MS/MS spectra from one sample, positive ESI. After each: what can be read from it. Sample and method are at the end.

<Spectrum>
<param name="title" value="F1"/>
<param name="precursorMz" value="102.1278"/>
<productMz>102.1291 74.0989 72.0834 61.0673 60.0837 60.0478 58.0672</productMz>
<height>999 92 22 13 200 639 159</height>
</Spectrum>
Tentative composition C6H16N+. It comes off at 469 s.

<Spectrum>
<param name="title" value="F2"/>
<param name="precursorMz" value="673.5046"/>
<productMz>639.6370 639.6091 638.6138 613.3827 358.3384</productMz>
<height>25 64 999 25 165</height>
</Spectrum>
Likely inorganic or metal-containing ion. A better scan would help confirm this. (p = 0.77). It comes off at 552 s.

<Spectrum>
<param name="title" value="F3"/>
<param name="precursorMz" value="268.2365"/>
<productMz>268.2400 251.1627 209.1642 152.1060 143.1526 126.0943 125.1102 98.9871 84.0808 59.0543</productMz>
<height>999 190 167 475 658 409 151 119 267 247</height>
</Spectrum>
Neutral losses: C3H9N to 209.1642. Small ions: 84.0808 C5H10N+. Commonly read as 84.0808 (lysine or pipecolate immonium), though other structures fit. Formula: undetermined. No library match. It comes off at 452 s.

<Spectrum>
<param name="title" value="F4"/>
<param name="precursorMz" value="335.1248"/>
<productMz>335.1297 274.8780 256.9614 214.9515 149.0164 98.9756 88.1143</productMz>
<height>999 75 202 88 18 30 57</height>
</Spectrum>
Ion formula C19H20NaO4+; adduct and structure open. This ion alone may not settle the call. It comes off at 447 s.

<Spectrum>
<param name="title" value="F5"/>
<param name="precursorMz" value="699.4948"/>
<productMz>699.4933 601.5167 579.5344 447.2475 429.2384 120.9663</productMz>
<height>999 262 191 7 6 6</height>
<label>"precursor" "C37H70NaO4+" "C35H72NaO4+" "" "" ""</label>
</Spectrum>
Likely formula C37H73O8P ([M+Na]+, ion C37H73NaO8P+). Likely class: Glycerophospholipids. (p = 0.80). It comes off at 579 s.

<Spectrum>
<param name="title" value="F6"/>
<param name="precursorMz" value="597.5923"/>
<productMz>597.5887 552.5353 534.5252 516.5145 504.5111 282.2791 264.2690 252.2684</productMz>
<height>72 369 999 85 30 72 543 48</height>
<label>"precursor" "C35H70NO3+" "C35H68NO2+" "C35H66NO+" "" "C18H36NO+" "C18H34N+" "C17H34N+"</label>
</Spectrum>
Likely the lipid Cer 37:1;O2 (C37H73NO3, [M+NH4]+). (p = 0.81). It comes off at 423 s.

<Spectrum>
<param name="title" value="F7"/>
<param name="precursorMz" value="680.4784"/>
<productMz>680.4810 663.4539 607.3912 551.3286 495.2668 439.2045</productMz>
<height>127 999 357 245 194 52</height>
<label>"precursor" "C42H64O4P+" "C38H56O4P+" "C34H48O4P+" "C30H40O4P+" "C26H32O4P+"</label>
</Spectrum>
[M+NH4]+ of C42H63O4P, probably Tris(2,4-di-tert-butylphenyl)phosphate, CC(C)(C)c1ccc(OP(=O)(Oc2ccc(C(C)(C)C)cc2C(C)(C)C)Oc2ccc(C(C)(C)C)cc2C(C)(C)C)c(C(C)(C)C)c1. Likely class: Organic phosphoric acids and derivatives. (p = 0.73). It comes off at 453 s.
Structure candidates for C42H63O4P [M+NH4]+, most likely first: Tris(2,4-di-tert-butylphenyl)phosphate, CC(C)(C)c1ccc(OP(=O)(Oc2ccc(C(C)(C)C)cc2C(C)(C)C)Oc2ccc(C(C)(C)C)cc2C(C)(C)C)c(C(C)(C)C)c1 0.73 | tris(3,5-ditert-butylphenyl) phosphate, CC(C)(C)c1cc(OP(=O)(Oc2cc(C(C)(C)C)cc(C(C)(C)C)c2)Oc2cc(C(C)(C)C)cc(C(C)(C)C)c2)cc(C(C)(C)C)c1 0.04 | none of these 0.23

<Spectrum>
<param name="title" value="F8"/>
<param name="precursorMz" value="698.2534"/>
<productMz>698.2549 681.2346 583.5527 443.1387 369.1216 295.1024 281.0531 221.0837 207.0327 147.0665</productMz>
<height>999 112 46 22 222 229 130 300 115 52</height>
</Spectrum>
Likely siloxane background ion. (p = 0.95). It comes off at 516 s.

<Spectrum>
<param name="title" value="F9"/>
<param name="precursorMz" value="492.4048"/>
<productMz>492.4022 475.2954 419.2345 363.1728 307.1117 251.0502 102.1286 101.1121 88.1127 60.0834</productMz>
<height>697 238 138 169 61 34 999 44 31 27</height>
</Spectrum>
Small ions: 102.1286 C6H16N+. Formula candidates: C30H54NO4+, score 0.21. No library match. It comes off at 490 s.

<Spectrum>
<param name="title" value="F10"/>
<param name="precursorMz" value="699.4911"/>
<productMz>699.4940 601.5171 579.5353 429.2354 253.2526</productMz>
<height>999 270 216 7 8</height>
<label>"precursor" "C37H70NaO4+" "C35H72NaO4+" "" ""</label>
</Spectrum>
Likely formula C37H73O8P ([M+Na]+, ion C37H73NaO8P+). (p = 0.80). It comes off at 698 s.

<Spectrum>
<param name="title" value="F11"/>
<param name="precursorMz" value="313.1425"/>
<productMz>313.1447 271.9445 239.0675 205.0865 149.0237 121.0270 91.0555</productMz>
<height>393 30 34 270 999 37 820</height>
<label>"precursor" "" "" "C12H13O3+" "C8H5O3+" "" "C7H7+"</label>
</Spectrum>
Likely Benzyl butyl phthalate, CCCCOC(=O)c1ccccc1C(=O)OCc1ccccc1 or a close isomer (C19H20O4, [M+H]+). (p = 0.81). It comes off at 464 s.
Structure candidates for C19H20O4 [M+H]+, most likely first: Benzyl butyl phthalate, CCCCOC(=O)c1ccccc1C(=O)OCc1ccccc1 0.45 | none of these 0.55

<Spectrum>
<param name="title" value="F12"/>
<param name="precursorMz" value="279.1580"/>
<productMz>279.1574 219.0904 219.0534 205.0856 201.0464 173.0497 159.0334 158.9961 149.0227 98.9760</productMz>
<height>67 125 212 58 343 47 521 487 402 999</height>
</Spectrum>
Probably not a sample metabolite as such: calcium adduct ion, CaC10H27N2O4+. (p = 0.73). It comes off at 450 s.

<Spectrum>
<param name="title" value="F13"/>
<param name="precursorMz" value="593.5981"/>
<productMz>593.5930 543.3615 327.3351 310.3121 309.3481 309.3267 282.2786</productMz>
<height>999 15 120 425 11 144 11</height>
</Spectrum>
Formula candidates: C38H77N2O2+, score 0.59. Top candidate: [M+H]+ of C38H76N2O2. If C38H77N2O2+: fragments: 310.3121 C20H40NO+, 309.3267 C20H41N2+. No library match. It comes off at 492 s.

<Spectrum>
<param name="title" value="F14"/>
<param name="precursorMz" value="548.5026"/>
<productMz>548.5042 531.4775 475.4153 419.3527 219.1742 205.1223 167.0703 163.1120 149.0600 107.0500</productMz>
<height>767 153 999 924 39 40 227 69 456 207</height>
<label>"precursor" "C35H63O3+" "C31H55O3+" "C27H47O3+" "" "C13H17O2+" "C9H11O3+" "C11H15O+" "C9H9O2+" "C7H7O+"</label>
</Spectrum>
Likely Irganox 1076, CCCCCCCCCCCCCCCCCCOC(=O)CCc1cc(C(C)(C)C)c(O)c(C(C)(C)C)c1 or a close isomer (C35H62O3, [M+NH4]+). Likely class: Fatty Acyls. (p = 0.87). It comes off at 487 s.
Structure candidates for C35H62O3 [M+NH4]+, most likely first: Irganox 1076, CCCCCCCCCCCCCCCCCCOC(=O)CCc1cc(C(C)(C)C)c(O)c(C(C)(C)C)c1 0.39 | octadecyl 3-(2,3-ditert-butyl-4-hydroxyphenyl)propanoate, CCCCCCCCCCCCCCCCCCOC(=O)CCc1ccc(O)c(C(C)(C)C)c1C(C)(C)C 0.03 | none of these 0.58

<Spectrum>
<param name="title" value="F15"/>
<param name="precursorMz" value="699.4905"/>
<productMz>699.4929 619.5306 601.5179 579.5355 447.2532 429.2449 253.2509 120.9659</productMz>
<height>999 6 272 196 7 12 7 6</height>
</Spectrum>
Neutral losses: H3PO4 to 601.5179. Formula candidates: C37H73NaO8P+, score 0.50. Top candidate: [M+Na]+ of C37H73O8P. If C37H73NaO8P+: fragment formulas: 601.5179 C37H70NaO4+, 579.5355 C35H72NaO4+. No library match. It comes off at 670 s.

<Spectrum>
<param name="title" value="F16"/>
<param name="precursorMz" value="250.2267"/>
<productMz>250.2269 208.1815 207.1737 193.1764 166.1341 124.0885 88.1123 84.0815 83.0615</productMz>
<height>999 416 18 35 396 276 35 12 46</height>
<label>"precursor" "C12H22N3+" "" "" "C9H16N3+" "C6H10N3+" "C5H14N+" "" "C4H7N2+"</label>
</Spectrum>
Likely formula C15H27N3 ([M+H]+, ion C15H28N3+). (p = 0.87). It comes off at 452 s.

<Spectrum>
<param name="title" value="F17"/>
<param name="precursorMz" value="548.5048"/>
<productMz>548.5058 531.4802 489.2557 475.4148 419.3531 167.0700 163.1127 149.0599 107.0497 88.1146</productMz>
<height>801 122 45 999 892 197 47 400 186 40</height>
<label>"precursor" "C35H63O3+" "" "C31H55O3+" "C27H47O3+" "C9H11O3+" "C11H15O+" "C9H9O2+" "C7H7O+" ""</label>
</Spectrum>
Likely Irganox 1076, CCCCCCCCCCCCCCCCCCOC(=O)CCc1cc(C(C)(C)C)c(O)c(C(C)(C)C)c1 or a close isomer (C35H62O3, [M+NH4]+). Likely class: Fatty Acyls. (p = 0.87). It comes off at 675 s.
Structure candidates for C35H62O3 [M+NH4]+, most likely first: Irganox 1076, CCCCCCCCCCCCCCCCCCOC(=O)CCc1cc(C(C)(C)C)c(O)c(C(C)(C)C)c1 0.39 | octadecyl 3-(2,3-ditert-butyl-4-hydroxyphenyl)propanoate, CCCCCCCCCCCCCCCCCCOC(=O)CCc1ccc(O)c(C(C)(C)C)c1C(C)(C)C 0.03 | none of these 0.58

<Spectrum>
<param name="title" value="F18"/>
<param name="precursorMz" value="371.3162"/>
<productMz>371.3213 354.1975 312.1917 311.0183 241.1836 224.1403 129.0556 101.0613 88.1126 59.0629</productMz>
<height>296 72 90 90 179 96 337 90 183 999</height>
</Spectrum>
Tentative composition C22H43O4+. The call may need more than this one scan. It comes off at 465 s.

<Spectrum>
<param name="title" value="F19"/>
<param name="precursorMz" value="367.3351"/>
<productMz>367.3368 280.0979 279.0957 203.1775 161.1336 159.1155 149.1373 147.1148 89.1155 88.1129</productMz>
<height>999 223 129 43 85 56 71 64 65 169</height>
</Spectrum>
Tentative composition C27H43+. A better scan would help confirm this. It comes off at 651 s.

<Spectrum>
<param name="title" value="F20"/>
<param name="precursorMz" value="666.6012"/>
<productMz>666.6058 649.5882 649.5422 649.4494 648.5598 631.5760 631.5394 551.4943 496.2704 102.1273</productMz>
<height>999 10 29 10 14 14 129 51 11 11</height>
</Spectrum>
Tentative composition C41H80NO5+. It comes off at 544 s.

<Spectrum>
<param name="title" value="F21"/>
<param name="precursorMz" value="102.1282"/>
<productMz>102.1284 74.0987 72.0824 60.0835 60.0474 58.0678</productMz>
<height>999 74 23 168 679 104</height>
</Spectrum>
Tentative composition C6H16N+. It comes off at 449 s.

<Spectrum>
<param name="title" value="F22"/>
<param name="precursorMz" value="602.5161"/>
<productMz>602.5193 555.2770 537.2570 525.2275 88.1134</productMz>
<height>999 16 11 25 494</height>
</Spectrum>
Small ions: 88.1134 C5H14N+. Formula candidates: C38H68NO4+, score 0.35. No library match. It comes off at 754 s.

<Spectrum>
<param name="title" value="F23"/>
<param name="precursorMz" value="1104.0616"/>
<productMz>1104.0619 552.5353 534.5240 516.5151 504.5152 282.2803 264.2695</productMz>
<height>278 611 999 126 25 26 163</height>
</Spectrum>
Tentative composition C70H139N2O6+. Much of the strong signal is not assigned to this ion. It comes off at 424 s.

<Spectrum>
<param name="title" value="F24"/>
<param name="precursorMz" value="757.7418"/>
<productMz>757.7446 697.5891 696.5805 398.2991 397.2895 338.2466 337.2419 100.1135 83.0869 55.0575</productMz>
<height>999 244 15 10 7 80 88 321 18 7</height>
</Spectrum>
Small ions: 100.1135 C6H14N+, 83.0869 C6H11+. Formula: undetermined. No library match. It comes off at 552 s.

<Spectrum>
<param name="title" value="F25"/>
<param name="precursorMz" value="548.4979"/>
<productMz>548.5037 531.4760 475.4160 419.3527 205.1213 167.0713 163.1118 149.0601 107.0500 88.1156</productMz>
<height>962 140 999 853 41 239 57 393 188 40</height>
<label>"precursor" "C35H63O3+" "C31H55O3+" "C27H47O3+" "C13H17O2+" "C9H11O3+" "C11H15O+" "C9H9O2+" "C7H7O+" ""</label>
</Spectrum>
Likely Irganox 1076, CCCCCCCCCCCCCCCCCCOC(=O)CCc1cc(C(C)(C)C)c(O)c(C(C)(C)C)c1 or a close isomer (C35H62O3, [M+NH4]+). Likely class: Fatty Acyls. (p = 0.87). It comes off at 735 s.
Structure candidates for C35H62O3 [M+NH4]+, most likely first: Irganox 1076, CCCCCCCCCCCCCCCCCCOC(=O)CCc1cc(C(C)(C)C)c(O)c(C(C)(C)C)c1 0.39 | octadecyl 3-(2,3-ditert-butyl-4-hydroxyphenyl)propanoate, CCCCCCCCCCCCCCCCCCOC(=O)CCc1ccc(O)c(C(C)(C)C)c1C(C)(C)C 0.03 | none of these 0.58

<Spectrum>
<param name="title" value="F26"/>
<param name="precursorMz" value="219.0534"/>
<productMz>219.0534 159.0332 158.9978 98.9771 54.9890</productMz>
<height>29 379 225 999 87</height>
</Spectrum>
Likely metal adduct ion. (p = 0.60). It comes off at 470 s.

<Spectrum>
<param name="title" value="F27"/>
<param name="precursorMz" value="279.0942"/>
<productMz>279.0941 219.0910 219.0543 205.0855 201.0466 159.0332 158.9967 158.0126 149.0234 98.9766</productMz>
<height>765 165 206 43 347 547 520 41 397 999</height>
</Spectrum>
Ion formula C18H16OP+; adduct and structure open. Much of the strong signal is not assigned to this ion. It comes off at 718 s.

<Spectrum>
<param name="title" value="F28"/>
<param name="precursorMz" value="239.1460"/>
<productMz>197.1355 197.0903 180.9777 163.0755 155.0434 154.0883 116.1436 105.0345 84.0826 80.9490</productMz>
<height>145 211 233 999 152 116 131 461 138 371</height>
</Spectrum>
Neutral losses: C2H2O to 197.1355. Formula: undetermined. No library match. It comes off at 742 s.

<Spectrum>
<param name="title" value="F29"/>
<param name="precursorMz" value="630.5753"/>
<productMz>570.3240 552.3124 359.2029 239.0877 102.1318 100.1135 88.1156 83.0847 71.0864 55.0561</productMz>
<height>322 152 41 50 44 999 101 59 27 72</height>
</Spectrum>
Small ions: 100.1135 C6H14N+, 83.0847 C6H11+. Formula: undetermined. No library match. It comes off at 501 s.

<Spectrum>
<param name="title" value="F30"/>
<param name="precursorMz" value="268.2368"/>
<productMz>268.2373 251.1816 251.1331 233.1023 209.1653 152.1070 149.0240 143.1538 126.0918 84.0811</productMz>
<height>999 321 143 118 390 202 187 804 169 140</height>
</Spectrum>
Neutral losses: C3H9N to 209.1653. Small ions: 143.1538 C8H19N2+, 84.0811 C5H10N+. Commonly read as 84.0811 (lysine or pipecolate immonium), though other structures fit. Formula: undetermined. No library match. It comes off at 708 s.

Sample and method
Material: lipid standards
Method: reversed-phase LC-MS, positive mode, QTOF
Run type: standard
Study: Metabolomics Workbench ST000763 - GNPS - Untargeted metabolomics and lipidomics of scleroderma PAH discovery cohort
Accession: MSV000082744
